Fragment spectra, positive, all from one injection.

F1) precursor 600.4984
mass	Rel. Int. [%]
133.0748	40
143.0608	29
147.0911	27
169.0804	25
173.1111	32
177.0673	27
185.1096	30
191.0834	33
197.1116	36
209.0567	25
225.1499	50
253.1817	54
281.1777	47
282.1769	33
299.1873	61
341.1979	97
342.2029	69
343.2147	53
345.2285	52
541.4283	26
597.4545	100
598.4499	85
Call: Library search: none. Formula: undetermined. By mass alone: 143.0608 C9H7N2+. Eluted at 10.3 min.

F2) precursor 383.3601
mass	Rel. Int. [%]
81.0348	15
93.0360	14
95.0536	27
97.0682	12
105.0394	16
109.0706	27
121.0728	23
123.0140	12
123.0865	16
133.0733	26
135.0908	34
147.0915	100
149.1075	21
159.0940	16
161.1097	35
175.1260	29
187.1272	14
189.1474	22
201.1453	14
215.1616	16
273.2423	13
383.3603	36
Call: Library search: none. Formula: undetermined. By mass alone: 149.1075 C9H13N2+, 147.0915 C9H11N2+. Eluted at 10.5 min.

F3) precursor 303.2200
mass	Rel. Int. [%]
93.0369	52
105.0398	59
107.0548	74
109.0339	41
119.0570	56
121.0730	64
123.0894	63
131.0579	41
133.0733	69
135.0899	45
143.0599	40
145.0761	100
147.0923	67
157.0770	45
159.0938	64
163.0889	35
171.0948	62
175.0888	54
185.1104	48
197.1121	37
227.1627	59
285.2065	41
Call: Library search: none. Formula: undetermined. By mass alone: 145.0761 C9H9N2+. Eluted at 12.5 min.

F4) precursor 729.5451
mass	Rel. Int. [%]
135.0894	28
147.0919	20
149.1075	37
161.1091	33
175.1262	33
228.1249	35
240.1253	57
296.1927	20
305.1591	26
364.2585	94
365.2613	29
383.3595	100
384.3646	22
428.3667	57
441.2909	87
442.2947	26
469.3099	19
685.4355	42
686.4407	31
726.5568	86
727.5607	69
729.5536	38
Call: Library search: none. Formula: undetermined. By mass alone: 149.1075 C9H13N2+, 147.0919 C9H11N2+. Eluted at 10.5 min.

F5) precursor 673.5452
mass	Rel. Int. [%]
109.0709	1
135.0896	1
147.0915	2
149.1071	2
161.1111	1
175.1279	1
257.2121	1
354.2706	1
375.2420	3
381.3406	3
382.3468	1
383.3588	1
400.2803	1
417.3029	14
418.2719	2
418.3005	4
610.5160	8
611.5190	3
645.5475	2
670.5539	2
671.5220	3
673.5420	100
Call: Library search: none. Formula: undetermined. Mass differences fit CO to 645.5475. By mass alone: 149.1071 C9H13N2+, 147.0915 C9H11N2+. Eluted at 10.5 min.

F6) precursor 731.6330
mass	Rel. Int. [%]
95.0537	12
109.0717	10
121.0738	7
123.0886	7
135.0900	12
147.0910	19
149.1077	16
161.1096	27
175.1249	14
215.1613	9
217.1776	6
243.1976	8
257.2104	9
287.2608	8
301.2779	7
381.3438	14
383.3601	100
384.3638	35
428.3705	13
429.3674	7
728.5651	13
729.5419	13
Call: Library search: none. Formula: undetermined. By mass alone: 149.1077 C9H13N2+. Eluted at 10.4 min.

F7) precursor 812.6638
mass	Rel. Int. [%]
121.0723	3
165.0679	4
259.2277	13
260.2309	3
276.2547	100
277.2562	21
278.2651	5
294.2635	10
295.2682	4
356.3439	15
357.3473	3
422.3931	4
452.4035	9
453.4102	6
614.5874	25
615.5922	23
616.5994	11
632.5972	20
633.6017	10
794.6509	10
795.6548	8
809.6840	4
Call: Tentative composition C47H90NO9+. Eluted at 11.2 min.

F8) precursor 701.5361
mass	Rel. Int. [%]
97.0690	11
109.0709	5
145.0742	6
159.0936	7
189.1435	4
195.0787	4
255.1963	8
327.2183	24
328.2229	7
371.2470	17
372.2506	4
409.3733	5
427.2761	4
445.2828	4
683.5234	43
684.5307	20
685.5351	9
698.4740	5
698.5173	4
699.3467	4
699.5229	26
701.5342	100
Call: Tentative composition C43H73O7+. Eluted at 10.4 min.

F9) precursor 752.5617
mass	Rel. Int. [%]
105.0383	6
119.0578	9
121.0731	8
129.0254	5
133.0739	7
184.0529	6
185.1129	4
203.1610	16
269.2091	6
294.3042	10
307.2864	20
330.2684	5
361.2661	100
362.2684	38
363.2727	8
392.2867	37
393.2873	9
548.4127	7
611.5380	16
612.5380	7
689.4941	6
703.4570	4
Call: A weak lead: PE O-38:5, C43H78NO7P, [M+H]+. This scan alone may not settle the call. Eluted at 12.2 min.
Assigned peaks: 611.5380 C41H71O3+

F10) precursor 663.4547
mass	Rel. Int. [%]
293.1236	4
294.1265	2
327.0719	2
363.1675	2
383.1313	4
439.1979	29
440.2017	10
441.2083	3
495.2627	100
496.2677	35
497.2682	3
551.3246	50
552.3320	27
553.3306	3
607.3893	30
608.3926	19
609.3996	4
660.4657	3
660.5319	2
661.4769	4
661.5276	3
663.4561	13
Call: The ion is C42H64O4P+. This scan alone may not settle the call. Eluted at 11.0 min.

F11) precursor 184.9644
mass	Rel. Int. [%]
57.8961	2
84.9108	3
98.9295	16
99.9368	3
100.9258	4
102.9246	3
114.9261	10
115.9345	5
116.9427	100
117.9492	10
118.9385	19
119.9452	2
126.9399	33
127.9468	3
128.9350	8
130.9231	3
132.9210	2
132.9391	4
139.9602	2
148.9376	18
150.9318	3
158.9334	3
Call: Reads as inorganic or metal-containing ion. Eluted at 12.3 min.

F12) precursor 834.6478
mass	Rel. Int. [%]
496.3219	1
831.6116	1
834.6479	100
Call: Tentative composition C47H89NNaO9+. This ion alone may not settle the call. Eluted at 11.1 min.

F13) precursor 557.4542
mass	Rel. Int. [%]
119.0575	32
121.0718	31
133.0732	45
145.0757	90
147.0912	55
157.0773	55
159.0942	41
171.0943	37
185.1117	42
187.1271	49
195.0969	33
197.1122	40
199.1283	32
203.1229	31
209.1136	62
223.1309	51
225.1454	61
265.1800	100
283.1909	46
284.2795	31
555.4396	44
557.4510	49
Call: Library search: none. Formula: undetermined. By mass alone: 147.0912 C9H11N2+, 145.0757 C9H9N2+. Eluted at 10.4 min.

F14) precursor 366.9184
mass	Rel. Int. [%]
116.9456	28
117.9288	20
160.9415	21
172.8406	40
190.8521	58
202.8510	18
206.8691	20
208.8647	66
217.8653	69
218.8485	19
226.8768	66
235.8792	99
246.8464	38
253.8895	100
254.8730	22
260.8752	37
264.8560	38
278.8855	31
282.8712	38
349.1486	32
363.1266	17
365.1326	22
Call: Reads as inorganic or metal-containing ion. Eluted at 12.5 min.

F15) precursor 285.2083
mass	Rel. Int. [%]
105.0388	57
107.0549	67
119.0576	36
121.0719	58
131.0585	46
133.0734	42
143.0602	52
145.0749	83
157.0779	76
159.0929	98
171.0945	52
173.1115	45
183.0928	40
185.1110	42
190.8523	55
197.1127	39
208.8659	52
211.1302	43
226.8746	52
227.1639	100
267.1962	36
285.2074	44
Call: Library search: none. Formula: undetermined. Mass differences fit H2O to 267.1962. By mass alone: 143.0602 C9H7N2+. Eluted at 12.4 min.

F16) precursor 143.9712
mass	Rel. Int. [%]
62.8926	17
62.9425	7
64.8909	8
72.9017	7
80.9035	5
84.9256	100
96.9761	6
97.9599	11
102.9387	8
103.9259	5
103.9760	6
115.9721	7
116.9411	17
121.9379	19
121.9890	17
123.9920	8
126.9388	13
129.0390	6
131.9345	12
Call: Reads as inorganic or metal-containing ion. Eluted at 12.3 min.

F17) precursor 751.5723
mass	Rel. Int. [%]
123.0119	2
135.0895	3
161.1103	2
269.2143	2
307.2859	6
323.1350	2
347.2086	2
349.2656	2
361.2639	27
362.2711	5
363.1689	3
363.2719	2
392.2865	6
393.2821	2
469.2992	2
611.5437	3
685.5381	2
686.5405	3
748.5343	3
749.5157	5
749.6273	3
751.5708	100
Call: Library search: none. Formula: undetermined. Eluted at 10.7 min.

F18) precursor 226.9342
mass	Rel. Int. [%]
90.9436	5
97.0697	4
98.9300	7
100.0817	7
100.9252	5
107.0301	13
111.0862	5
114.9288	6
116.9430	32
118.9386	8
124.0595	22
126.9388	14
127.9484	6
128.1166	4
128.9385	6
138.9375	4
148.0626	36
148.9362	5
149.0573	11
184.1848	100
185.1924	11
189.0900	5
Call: Reads as inorganic or metal-containing ion. This scan alone may not settle the call. Eluted at 12.2 min.

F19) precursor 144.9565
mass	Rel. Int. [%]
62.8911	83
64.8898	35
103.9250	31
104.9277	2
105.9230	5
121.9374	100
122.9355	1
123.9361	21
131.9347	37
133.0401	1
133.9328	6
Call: Reads as inorganic or metal-containing ion. Eluted at 12.2 min.

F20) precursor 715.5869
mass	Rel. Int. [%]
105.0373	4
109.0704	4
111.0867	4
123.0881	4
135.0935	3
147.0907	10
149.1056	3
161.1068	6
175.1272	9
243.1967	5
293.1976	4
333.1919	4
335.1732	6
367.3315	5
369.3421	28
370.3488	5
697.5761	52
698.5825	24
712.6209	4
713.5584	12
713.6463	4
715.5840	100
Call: Tentative composition C45H79O6+. This scan alone may not settle the call. Eluted at 11.5 min.

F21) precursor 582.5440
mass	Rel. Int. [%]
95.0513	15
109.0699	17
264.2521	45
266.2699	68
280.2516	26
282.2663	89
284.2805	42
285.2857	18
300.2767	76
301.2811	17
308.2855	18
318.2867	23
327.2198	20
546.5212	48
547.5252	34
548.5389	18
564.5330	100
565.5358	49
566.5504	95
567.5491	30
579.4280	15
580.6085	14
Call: Tentative composition C36H72NO4+. This scan alone may not settle the call. Some main peaks are unassigned, so the spectrum may be mixed. Eluted at 10.8 min.

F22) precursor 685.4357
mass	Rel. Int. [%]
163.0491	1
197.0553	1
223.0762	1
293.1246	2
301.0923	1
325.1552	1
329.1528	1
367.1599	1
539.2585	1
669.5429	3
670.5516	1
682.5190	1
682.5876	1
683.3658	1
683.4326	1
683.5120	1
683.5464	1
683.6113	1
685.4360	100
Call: Tentative composition C42H63NaO4P+. This ion alone may not settle the call. Eluted at 11.0 min.

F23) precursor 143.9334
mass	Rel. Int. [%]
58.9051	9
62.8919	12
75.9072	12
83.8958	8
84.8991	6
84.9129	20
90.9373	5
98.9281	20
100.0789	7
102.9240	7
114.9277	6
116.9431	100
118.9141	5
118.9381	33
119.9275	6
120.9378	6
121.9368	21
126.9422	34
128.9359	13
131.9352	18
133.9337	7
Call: Reads as inorganic or metal-containing ion. Eluted at 12.3 min.

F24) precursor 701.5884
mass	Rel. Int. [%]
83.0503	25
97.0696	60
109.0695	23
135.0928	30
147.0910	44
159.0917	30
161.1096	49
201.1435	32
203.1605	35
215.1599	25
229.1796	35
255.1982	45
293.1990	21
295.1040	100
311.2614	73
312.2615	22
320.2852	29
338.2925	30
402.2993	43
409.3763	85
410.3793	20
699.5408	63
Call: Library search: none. Formula: undetermined. By mass alone: 159.0917 C10H11N2+. Often a marker: 159.0917 (tryptophan immonium); isomers are possible. Eluted at 10.6 min.

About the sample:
Sample origin: Sarcophyton glaucum
Mass spectrometer: maXis
Study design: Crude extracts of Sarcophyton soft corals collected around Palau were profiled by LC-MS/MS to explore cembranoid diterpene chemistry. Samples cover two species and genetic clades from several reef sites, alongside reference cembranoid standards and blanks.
Run details: extract: dichloromethane-methanol (1:1); strain: S. glaucum clade D; material: soft coral crude extract; method: C18 reverse phase, ESI positive, maXis; setting: Siaies Tunnel; latitude and longitude as deposited: 7.31 N, 134.23 E
Study: Sarcophyton coral samples from Palau
MassIVE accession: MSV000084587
